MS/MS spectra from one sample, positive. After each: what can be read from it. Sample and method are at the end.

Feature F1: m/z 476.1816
91.0550 4
107.0498 13 C7H7O+
111.0446 3
118.0658 4
119.0734 4
121.0290 100 C7H5O2+
130.0655 10 C9H8N+
138.0549 4
146.0608 4 C9H8NO+
150.0921 4 C9H12NO+
173.0716 4
189.0664 2
190.0978 9 C10H12N3O+
201.0671 3
218.0931 43 C11H12N3O2+
233.0927 3
279.1137 3
306.1248 14 C18H16N3O2+
307.1082 17 C18H15N2O3+
310.1198 3
321.1242 3
324.1346 15 C15H20N2O6+•
338.1144 7 C18H16N3O4+
338.1513 3
426.1456 5 C25H20N3O4+ (loss of CH6O2)
444.1574 4 C25H22N3O5+ (loss of CH4O)
Likely formula C26H25N3O6 ([M+H]+, ion C26H26N3O6+). (p = 0.90). Retention 150 s.

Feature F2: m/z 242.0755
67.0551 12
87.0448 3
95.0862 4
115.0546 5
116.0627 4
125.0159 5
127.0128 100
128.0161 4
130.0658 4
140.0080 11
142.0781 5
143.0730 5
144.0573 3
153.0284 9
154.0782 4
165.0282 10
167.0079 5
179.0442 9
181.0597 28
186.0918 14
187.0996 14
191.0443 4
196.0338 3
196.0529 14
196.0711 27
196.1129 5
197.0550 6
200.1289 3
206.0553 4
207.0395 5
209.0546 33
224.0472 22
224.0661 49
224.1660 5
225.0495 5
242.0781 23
Ion formula probably C12H15ClNO2+. What was isolated is the M+2 isotope of that ion. Retention 151 s.

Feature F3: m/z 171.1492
55.0552 17 C4H7+
69.0706 3
72.0452 76 C3H6NO+ (loss of C6H13N)
79.0549 2
81.0706 2
83.0499 4 C5H7O+ (loss of C4H12N2)
83.0863 22 C6H11+ (loss of C3H8N2O)
84.0450 3
85.0292 3
89.0717 83 C3H9N2O+ (loss of C6H10)
93.0706 3
97.0654 2
107.0499 2
107.0861 3
111.0445 5
111.0811 3
125.0965 2
153.0914 4
153.1285 2
171.1497 100 precursor
Tentatively 3-Cyclohexyl-1,1-dimethylurea, CN(C)C(=O)NC1CCCCC1 (C9H18N2O, [M+H]+). (p = 0.53). Retention 150 s.
Possible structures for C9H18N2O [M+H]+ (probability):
3-Cyclohexyl-1,1-dimethylurea, CN(C)C(=O)NC1CCCCC1: 53%
not listed: 47%

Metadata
Sample origin: Mus musculus
Mass spectrometer: Q Exactive Plus
Health: healthy
Latitude and longitude as deposited: 35.19 N, 97.44 W
Material: plasma
Treatment: uninfected control
Extract: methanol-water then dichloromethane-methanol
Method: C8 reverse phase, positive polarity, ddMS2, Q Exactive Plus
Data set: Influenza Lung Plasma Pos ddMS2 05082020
